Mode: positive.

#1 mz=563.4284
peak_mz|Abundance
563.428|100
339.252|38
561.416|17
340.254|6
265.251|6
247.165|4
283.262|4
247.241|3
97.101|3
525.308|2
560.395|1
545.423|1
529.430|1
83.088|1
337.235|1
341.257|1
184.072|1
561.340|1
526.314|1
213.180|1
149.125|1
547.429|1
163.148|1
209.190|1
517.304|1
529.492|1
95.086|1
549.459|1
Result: Ion C32H60NaO6+, likely [M+Na]+ of C32H60O6; structure open. A better scan would help confirm this. Eluted at 645 s.
Assigned peaks: 563.428 = precursor | 339.252 = C20H35O4+ | 283.262 = C18H35O2+ | 247.241 = C18H31+ | 97.101 = C7H13+

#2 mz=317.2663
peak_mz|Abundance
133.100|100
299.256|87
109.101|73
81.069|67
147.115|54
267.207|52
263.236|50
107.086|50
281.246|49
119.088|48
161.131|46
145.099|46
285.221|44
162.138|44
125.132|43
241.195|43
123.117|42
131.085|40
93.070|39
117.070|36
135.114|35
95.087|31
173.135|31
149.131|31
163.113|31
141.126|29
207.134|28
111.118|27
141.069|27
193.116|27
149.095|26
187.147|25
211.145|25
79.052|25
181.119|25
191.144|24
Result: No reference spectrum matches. No confident formula. Mass differences fit H2O to 299.256, 2 H2O to 281.246. By mass alone: 117.070 C9H9+, 109.101 C8H13+, 93.070 C7H9+. Eluted at 645 s.

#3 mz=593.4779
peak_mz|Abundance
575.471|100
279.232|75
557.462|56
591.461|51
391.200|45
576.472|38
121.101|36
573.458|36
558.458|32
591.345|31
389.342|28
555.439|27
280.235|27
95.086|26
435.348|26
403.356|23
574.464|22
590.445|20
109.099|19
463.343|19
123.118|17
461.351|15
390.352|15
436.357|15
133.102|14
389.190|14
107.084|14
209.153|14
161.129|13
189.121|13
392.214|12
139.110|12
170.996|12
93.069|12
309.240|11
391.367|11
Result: Best ion formula, uncertain: C36H65O6+. Eluted at 646 s.

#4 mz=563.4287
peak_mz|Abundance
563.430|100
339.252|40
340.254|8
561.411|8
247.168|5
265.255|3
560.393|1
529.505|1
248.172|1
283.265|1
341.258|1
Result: Ion C32H60NaO6+, likely [M+Na]+ of C32H60O6; structure open. A better scan would help confirm this. Eluted at 646 s.
Assigned peaks: 563.430 = precursor | 339.252 = C20H35O4+ | 247.168 = C16H23O2+

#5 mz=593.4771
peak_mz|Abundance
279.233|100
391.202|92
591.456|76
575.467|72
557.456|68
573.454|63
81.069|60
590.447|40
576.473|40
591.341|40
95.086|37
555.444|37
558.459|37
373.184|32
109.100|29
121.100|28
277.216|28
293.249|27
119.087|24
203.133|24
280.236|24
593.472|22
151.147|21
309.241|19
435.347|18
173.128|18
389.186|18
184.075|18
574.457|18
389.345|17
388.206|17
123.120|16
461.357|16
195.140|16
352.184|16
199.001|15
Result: Composition C36H65O6+; not identified further. Eluted at 647 s.

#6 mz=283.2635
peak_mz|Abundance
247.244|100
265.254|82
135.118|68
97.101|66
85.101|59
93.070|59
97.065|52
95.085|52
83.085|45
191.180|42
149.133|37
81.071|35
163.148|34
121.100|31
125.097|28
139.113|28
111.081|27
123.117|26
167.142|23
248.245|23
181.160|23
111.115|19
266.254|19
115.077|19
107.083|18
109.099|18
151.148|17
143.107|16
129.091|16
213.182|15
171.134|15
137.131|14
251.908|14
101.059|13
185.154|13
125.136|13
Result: Composition C18H35O2+; not identified further. A better scan would help confirm this. Eluted at 648 s.
Assigned peaks: 185.154 = C11H21O2+ loss of C7H14 | 167.142 = C11H19O+ | 151.148 = C11H19+ | 149.133 = C11H17+ | 143.107 = C8H15O2+ | 135.118 = C10H15+ | 129.091 = C7H13O2+ | 125.097 = C8H13O+ | 123.117 = C9H15+ | 111.081 = C7H11O+ | 97.101 = C7H13+ | 97.065 = C6H9O+ | 95.085 = C7H11+ | 93.070 = C7H9+ | 85.101 = C6H13+ | 83.085 = C6H11+

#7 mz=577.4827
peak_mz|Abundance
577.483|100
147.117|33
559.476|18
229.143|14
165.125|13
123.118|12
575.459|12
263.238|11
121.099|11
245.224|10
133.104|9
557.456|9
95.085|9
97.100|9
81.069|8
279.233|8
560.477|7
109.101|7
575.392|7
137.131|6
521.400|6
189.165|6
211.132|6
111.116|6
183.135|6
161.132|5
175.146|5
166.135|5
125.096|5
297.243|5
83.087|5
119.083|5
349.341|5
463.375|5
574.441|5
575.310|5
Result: Composition C36H65O5+; not identified further. Eluted at 649 s.

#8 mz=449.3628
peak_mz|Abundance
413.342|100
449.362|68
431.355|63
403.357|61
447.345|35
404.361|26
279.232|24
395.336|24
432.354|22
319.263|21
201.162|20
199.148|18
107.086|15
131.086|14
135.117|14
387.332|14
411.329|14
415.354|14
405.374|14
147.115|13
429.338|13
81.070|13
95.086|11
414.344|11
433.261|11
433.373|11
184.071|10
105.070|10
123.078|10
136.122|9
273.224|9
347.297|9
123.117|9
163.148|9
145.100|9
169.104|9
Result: Composition C28H49O4+; not identified further. Eluted at 649 s.

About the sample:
Sample origin: Homo sapiens
Instrument: maXis 4G
Preparation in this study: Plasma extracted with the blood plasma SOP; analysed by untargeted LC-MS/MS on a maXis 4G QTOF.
Clinical group: healthy
Material: blood plasma
Project: Nobel twin study blood plasma
